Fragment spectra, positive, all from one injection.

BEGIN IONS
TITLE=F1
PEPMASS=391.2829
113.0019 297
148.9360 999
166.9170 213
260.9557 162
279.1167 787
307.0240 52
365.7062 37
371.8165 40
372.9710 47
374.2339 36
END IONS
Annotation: Best ion formula, uncertain: C24H39O4+. This scan alone may not settle the call. Some main peaks are unassigned, so the spectrum may be mixed. tR 6 s.

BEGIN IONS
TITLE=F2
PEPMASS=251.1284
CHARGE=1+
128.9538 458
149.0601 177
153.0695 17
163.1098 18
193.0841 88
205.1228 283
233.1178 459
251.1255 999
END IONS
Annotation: Losses from the precursor: H2O to 233.1178, CH2O2 to 205.1228. No confident formula. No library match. tR 198 s.

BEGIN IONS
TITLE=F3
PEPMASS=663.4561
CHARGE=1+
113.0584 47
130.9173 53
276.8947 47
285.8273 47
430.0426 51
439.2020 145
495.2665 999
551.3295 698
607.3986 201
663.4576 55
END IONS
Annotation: No confident formula. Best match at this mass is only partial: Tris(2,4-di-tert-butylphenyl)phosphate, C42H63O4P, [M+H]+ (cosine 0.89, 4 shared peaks). tR 91 s.

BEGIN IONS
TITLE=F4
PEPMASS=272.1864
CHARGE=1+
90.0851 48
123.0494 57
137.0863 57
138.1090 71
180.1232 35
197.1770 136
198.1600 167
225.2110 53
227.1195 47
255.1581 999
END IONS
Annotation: Best ion formula, uncertain: C14H26NO4+. tR 201 s.

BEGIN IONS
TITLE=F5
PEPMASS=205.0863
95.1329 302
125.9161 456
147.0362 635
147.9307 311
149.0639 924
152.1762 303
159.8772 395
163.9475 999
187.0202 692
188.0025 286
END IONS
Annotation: Likely inorganic or metal-containing ion. This scan alone may not settle the call. tR 14 s.

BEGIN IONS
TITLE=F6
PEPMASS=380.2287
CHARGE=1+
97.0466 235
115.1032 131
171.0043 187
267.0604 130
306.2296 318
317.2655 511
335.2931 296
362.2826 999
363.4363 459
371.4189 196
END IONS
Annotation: Losses from the precursor: C2H2O3 to 306.2296. No confident formula. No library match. tR 186 s.

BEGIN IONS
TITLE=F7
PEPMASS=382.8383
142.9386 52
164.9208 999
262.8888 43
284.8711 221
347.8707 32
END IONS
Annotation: Likely inorganic or metal-containing ion. tR 155 s.

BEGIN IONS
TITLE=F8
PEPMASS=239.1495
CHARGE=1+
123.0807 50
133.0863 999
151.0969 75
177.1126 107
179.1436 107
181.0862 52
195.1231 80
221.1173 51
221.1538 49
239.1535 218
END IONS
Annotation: Likely pentaethylene glycol, OCCOCCOCCOCCOCCO (C10H22O6, [M+H]+). Class: Organooxygen compounds. tR 193 s.
Ranked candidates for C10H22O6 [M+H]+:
- pentaethylene glycol, OCCOCCOCCOCCOCCO (0.87)
- not listed (0.13)
Assigned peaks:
- 195.1231 C8H19O5+
- 177.1126 C8H17O4+ (piece *CCOCCOCCOCCO)
- 151.0969 C6H15O4+ (piece *OCCOCCOCCO)
- 133.0863 C6H13O3+ (piece *CCOCCOCCO)
- 123.0807 C8H11O+

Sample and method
Sample origin: Homo sapiens
MS platform: LTQ Orbitrap Velos
Treatment: icMERS-CoV infection
Time: 48 h
Material: primary lung fibroblasts
Method: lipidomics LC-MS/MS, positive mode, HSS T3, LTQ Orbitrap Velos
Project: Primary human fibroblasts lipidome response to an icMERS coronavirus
